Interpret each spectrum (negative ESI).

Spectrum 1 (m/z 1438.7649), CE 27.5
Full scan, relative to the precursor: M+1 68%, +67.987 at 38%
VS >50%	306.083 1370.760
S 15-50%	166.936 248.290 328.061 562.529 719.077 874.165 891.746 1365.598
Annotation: Ion formula C66H117N3NaO29-; adduct and structure open. This ion alone may not settle the call. Some main peaks are unassigned, so the spectrum may be mixed. RT = 7.2 min

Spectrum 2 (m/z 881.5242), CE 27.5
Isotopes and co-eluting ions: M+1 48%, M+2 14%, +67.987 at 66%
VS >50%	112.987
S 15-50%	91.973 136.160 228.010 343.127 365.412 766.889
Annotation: Best ion formula, uncertain: C47H78O13P-. This scan alone may not settle the call. RT = 7.3 min

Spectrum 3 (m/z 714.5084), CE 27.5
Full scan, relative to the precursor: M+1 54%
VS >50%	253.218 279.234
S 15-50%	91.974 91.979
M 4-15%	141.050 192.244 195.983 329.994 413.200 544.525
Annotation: Ion C39H73NO8P-, likely [M-H]- of C39H74NO8P; structure open. Class: Glycerophospholipids. RT = 7.3 min.
Peak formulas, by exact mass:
  413.200 C20H32NO6P-•
  279.234 C18H31O2-
  253.218 C16H29O2-

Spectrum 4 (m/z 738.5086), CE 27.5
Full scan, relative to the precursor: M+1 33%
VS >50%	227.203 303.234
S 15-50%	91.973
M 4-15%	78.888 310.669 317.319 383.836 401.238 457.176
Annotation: Ion C41H73NO8P-, likely [M-H]- of C41H74NO8P; structure open. Class: Glycerophospholipids. This scan alone may not settle the call. RT = 7.4 min.
Peak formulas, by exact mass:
  303.234 C20H31O2-
  227.203 C14H27O2-

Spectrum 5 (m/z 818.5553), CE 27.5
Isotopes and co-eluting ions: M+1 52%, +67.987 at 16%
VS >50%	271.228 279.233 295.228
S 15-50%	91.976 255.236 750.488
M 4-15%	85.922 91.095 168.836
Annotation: A weak lead: PC 34:2;O, C42H80NO9P, [M+HCOO]-. This scan alone may not settle the call. RT = 7.4 min.
Peak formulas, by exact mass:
  750.488 C42H71O9P-•
  295.228 C18H31O3-
  279.233 C18H31O2-
  271.228 C16H31O3-

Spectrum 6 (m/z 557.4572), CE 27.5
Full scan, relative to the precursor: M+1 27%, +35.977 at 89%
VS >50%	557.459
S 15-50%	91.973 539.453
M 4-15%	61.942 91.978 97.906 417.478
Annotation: Best ion formula, uncertain: C36H61O4-. This scan alone may not settle the call. RT = 7.4 min

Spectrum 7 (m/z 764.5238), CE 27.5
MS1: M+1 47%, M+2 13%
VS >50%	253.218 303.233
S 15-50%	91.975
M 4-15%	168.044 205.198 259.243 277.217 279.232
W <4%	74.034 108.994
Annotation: Ion C43H75NO8P-, likely [M-H]- of C43H76NO8P; structure open. Class: Glycerophospholipids. RT = 7.4 min.
Ranked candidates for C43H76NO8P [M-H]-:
  CCCCCC=CCC=CCC=CCC=CCCCC(=O)OC(COC(=O)CCCCCCCC=CCCCCCC)COP(=O)(O)OCCN(C)C: 0.29
  CCCCCC=CCC=CCC=CCC=CCCCC(=O)OCC(COP(=O)(O)OCCN(C)C)OC(=O)CCCCCCCC=CCCCCCC: 0.17
  not listed: 0.54
Peak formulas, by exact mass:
  303.233 C20H31O2-
  277.217 C18H29O2-
  259.243 C19H31-
  253.218 C16H29O2-
  205.198 C15H25-
  168.044 C4H11NO4P-

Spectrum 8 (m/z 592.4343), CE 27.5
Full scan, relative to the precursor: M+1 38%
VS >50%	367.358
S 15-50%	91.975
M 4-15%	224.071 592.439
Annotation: Best ion formula, uncertain: C31H63NO7P-. RT = 7.4 min.
Ranked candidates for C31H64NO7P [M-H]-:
  CCCCCCCCCCCCCCCCCCCCCCCC(=O)OCC(O)COP(=O)(O)OCCN(C)C: 0.42
  not listed: 0.58
Peak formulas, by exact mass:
  592.439 C31H63NO7P- precursor
  367.358 C24H47O2-
  224.071 C7H15NO5P-

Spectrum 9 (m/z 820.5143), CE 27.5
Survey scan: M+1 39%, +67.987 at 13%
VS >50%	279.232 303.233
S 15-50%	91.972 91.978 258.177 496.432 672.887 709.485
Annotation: Best ion formula, uncertain: C43H76NNaO10P-. This ion alone may not settle the call. RT = 7.6 min

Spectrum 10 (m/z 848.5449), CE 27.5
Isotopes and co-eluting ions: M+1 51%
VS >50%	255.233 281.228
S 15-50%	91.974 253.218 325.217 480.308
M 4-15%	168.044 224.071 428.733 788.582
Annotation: Probably PC 38:7, C46H78NO8P, as [M+HCOO]-. RT = 7.6 min.
Peak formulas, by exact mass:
  255.233 C16H31O2-
  253.218 C16H29O2-
  168.044 C4H11NO4P-

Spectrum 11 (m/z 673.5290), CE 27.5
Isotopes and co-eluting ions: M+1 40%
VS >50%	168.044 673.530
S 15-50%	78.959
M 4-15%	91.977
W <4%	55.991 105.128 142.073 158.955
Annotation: Ion C37H74N2O6P-, likely [M-H]- of C37H75N2O6P; structure open. RT = 7.7 min.
Peak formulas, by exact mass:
  673.530 C37H74N2O6P- precursor
  168.044 C4H11NO4P-
  78.959 O3P-

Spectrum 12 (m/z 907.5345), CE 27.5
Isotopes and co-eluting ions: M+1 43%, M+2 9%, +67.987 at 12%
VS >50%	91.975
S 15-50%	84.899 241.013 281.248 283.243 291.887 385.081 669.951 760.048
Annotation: Probably PI 40:7, C49H81O13P, as [M-H]-. RT = 7.7 min.
Peak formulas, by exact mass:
  283.243 C21H31-
  281.248 C18H33O2-
  241.013 C6H10O8P-

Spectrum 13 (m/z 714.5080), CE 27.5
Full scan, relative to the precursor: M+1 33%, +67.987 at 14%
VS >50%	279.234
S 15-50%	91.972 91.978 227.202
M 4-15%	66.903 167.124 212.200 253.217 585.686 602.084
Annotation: Probably PE 34:2, C39H74NO8P, as [M-H]-. This scan alone may not settle the call. RT = 7.7 min.
Peak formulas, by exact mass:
  279.234 C18H31O2-
  253.217 C16H29O2-
  227.202 C14H27O2-

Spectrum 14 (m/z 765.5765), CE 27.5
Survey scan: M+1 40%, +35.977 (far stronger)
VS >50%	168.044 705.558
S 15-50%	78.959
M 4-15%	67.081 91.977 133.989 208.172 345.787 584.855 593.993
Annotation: Probably SM 34:0;O3, C39H81N2O7P, as [M+HCOO]-. RT = 7.7 min.
Peak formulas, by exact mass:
  705.558 C38H78N2O7P-
  208.172 C13H22NO-
  168.044 C4H11NO4P-
  78.959 O3P-

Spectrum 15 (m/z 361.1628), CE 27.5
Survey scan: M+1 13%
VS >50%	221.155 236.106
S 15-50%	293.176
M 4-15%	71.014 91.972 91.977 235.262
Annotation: Ion C18H26NaO6-, likely [M-H+HCOONa]- of C17H26O4; structure open. This ion alone may not settle the call. RT = 7.7 min.
Peak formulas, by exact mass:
  236.106 C13H16O4-•
  221.155 C14H21O2-
  71.014 C3H3O2-

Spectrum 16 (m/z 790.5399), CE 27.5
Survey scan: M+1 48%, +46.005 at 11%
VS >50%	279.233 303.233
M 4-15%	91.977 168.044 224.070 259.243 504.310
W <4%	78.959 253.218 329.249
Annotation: Ion C45H77NO8P-, likely [M-H]- of C45H78NO8P; structure open. Class: Glycerophospholipids. RT = 7.8 min.
Ranked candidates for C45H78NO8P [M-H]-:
  PE-NMe2(20:4(5Z,8Z,11Z,14Z)/18:2(9Z,12Z)), CCCCCC=CCC=CCC=CCC=CCCCC(=O)OCC(COP(=O)(O)OCCN(C)C)OC(=O)CCCCCCCC=CCC=CCCCCC: 0.30
  PE-NMe2(18:2(9Z,12Z)/20:4(5Z,8Z,11Z,14Z)), CCCCCC=CCC=CCC=CCC=CCCCC(=O)OC(COC(=O)CCCCCCCC=CCC=CCCCCC)COP(=O)(O)OCCN(C)C: 0.29
  not listed: 0.41
Peak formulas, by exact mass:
  504.310 C25H47NO7P-
  303.233 C20H31O2-
  279.233 C18H31O2-
  259.243 C19H31-
  224.070 C7H15NO5P-
  168.044 C4H11NO4P-

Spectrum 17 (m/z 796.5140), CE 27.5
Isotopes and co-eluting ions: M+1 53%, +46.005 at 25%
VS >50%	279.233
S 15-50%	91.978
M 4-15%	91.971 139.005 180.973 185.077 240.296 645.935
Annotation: Best ion formula, uncertain: C43H75NO10P-. Class: Glycerophospholipids. RT = 7.8 min.
Ranked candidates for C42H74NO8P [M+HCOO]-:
  PE-NMe(18:3(6Z,9Z,12Z)/18:2(9Z,12Z)), CCCCCC=CCC=CCC=CCCCCC(=O)OCC(COP(=O)(O)OCCNC)OC(=O)CCCCCCCC=CCC=CCCCCC: 0.06
  not listed: 0.94
Peak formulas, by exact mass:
  279.233 C18H31O2-

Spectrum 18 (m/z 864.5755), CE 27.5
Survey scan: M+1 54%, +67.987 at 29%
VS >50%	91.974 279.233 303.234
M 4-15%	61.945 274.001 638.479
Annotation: Probably PC 38:6, C46H80NO8P, as [M+CH3COO]-. RT = 7.8 min.
Peak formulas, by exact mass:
  303.234 C20H31O2-
  279.233 C18H31O2-

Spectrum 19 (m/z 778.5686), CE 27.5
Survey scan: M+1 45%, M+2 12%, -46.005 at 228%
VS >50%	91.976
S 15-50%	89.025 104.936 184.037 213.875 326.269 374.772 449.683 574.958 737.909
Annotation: Best ion formula, uncertain: C41H80NO12-. RT = 7.8 min.
Peak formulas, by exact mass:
  326.269 C19H36NO3-
  184.037 C8H8O5-•
  89.025 C3H5O3-

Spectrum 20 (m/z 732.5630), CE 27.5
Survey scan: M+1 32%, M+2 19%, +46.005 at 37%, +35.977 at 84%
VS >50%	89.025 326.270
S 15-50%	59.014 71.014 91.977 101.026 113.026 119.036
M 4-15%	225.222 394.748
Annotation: Probably HexCer 34:0;O4, C40H79NO10, as [M-H]-. RT = 7.9 min.
Peak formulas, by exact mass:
  326.270 C19H36NO3-
  225.222 C15H29O-
  119.036 C4H7O4-
  101.026 C4H5O3-
  89.025 C3H5O3-
  71.014 C3H3O2-
  59.014 C2H3O2-

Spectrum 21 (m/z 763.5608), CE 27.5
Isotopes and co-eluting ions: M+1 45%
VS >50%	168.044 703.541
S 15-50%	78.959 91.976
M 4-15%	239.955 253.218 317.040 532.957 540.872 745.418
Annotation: Ion C40H80N2O9P-, likely [M+HCOO]- of C39H79N2O7P; structure open. RT = 7.9 min.
Peak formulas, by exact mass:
  703.541 C38H76N2O7P-
  253.218 C16H29O2-
  239.955 C4H3NO9P-
  168.044 C4H11NO4P-
  78.959 O3P-

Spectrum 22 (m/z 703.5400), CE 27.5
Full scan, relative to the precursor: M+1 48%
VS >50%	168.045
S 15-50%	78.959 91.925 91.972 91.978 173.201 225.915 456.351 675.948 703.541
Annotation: Best ion formula, uncertain: C38H76N2O7P-. This ion alone may not settle the call. RT = 7.9 min.
Peak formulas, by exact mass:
  703.541 C38H76N2O7P- precursor
  168.045 C4H11NO4P-
  78.959 O3P-

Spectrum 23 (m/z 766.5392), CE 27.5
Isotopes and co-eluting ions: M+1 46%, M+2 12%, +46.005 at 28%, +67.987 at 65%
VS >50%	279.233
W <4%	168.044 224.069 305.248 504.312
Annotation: Ion C43H77NO8P-, likely [M-H]- of C43H78NO8P; structure open. RT = 8.0 min.
Ranked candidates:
  CCCCCC=CCC=CCCCCCCCC(=O)OCC(COP(=O)(O)OCCN(C)C)OC(=O)CCCCCCCC=CCC=CCCCCC as [M-H]-: 0.20
  CCCCCC=CCC=CCCCCCCCC(=O)OCC(OC(=O)CCCCCCCC=CCC=CCCCCC)OP(=O)(O)OCC[N+](C)(C)C as [M-H]-: 0.04
  not listed: 0.76
Peak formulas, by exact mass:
  279.233 C18H31O2-

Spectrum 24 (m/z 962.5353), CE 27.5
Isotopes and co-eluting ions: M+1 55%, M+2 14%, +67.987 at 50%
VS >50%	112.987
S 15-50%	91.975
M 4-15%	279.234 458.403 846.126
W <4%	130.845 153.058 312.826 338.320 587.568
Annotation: Best ion formula, uncertain: C49H82NNaO14P-. This ion alone may not settle the call. RT = 8.0 min.
Peak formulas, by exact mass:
  458.403 C30H52NO2-
  279.234 C18H31O2-
  112.987 C2H2NaO4-

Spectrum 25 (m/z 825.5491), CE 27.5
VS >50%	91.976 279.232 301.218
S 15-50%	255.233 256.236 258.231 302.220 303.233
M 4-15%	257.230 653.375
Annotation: A weak lead: PC 36:5, C44H78NO8P, [M+HCOO]-. What was isolated is the M+1 isotope of that ion. RT = 8.0 min

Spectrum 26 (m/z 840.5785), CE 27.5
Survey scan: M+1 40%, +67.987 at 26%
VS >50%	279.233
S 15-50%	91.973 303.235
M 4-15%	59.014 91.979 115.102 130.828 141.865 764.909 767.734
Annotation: Best ion formula, uncertain: C46H83NO10P-. This scan alone may not settle the call. RT = 8.1 min.
Peak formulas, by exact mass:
  303.235 C20H31O2-
  279.233 C18H31O2-
  59.014 C2H3O2-

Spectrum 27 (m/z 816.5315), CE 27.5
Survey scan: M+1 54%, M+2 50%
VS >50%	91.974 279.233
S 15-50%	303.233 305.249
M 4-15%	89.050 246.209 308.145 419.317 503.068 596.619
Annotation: Ion C44H80ClNO8P-, likely [M+Cl]- of C44H80NO8P; structure open. RT = 8.1 min.
Peak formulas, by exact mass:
  596.619 C42H78N-
  419.317 C26H43O4-
  305.249 C20H33O2-
  303.233 C20H31O2-
  279.233 C18H31O2-
  246.209 C13H28NO3-

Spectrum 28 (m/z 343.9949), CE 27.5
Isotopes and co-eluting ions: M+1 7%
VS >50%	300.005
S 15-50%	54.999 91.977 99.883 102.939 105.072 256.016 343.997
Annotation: Best ion formula, uncertain: C14H6ClF3NO4-. This scan alone may not settle the call. RT = 8.1 min.
Ranked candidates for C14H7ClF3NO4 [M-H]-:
  C=C(C#CC1(C(F)(F)F)OC(=O)Nc2ccc(Cl)cc21)C(=O)O (in silico): 0.09
  O=C(O)C=CC#CC1(C(F)(F)F)OC(=O)Nc2ccc(Cl)cc21 (in silico): 0.05
  not listed: 0.86
Peak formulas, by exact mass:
  343.997 C14H6ClF3NO4- precursor
  300.005 C13H6ClF3NO2-
  256.016 C12H6ClF3N-

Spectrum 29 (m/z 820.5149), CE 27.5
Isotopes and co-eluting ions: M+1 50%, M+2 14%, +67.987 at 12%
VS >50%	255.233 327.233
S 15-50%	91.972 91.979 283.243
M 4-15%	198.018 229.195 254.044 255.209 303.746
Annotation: Ion C45H75NO10P-, likely [M-H]- of C45H76NO10P; structure open. Class: Glycerophospholipids. RT = 8.2 min.
Peak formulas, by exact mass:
  283.243 C21H31-
  255.233 C16H31O2-
  254.044 C7H13NO7P-
  198.018 C4H9NO6P-

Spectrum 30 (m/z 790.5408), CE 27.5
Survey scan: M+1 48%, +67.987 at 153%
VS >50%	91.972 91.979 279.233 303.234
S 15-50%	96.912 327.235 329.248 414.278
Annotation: Ion formula C45H77NO8P-; adduct and structure open. Class: Glycerophospholipids. RT = 8.2 min.
Peak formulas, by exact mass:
  414.278 C22H41NO4P-
  329.248 C22H33O2-
  327.235 C22H31O2-
  303.234 C20H31O2-
  279.233 C18H31O2-

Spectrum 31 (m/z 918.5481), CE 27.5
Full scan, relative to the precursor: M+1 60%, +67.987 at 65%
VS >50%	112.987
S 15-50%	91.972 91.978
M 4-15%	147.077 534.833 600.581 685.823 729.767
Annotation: Best ion formula, uncertain: C48H82NNaO12P-. This ion alone may not settle the call. RT = 8.2 min.
Peak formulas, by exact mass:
  112.987 C2H2NaO4-

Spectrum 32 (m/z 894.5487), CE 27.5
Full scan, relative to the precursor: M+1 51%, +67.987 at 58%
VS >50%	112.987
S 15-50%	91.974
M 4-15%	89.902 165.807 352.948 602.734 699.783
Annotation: Best ion formula, uncertain: C48H81NO12P-. This scan alone may not settle the call. RT = 8.2 min

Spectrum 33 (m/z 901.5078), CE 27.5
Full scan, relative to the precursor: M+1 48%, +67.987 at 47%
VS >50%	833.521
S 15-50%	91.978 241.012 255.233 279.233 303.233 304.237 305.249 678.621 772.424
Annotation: Best ion formula, uncertain: C46H78O15P-. RT = 8.2 min.
Peak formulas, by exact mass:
  305.249 C20H33O2-
  303.233 C20H31O2-
  279.233 C18H31O2-
  255.233 C16H31O2-
  241.012 C6H10O8P-

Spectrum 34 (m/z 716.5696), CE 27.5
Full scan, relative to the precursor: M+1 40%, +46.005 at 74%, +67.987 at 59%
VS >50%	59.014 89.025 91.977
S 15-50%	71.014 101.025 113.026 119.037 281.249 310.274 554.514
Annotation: Probably HexCer 34:0;O3, C40H79NO9, as [M-H]-. RT = 8.2 min.
Peak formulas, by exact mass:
  554.514 C34H68NO4-
  310.274 C19H36NO2-
  281.249 C18H33O2-
  119.037 C4H7O4-
  113.026 C5H5O3-
  101.025 C4H5O3-
  89.025 C3H5O3-
  71.014 C3H3O2-
  59.014 C2H3O2-

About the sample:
Mass spectrometer: Thermo Q Exactive Orbitrap
Study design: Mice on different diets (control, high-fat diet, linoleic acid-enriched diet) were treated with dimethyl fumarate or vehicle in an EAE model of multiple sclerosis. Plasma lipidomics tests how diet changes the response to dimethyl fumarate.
Run type: pooled QC
Run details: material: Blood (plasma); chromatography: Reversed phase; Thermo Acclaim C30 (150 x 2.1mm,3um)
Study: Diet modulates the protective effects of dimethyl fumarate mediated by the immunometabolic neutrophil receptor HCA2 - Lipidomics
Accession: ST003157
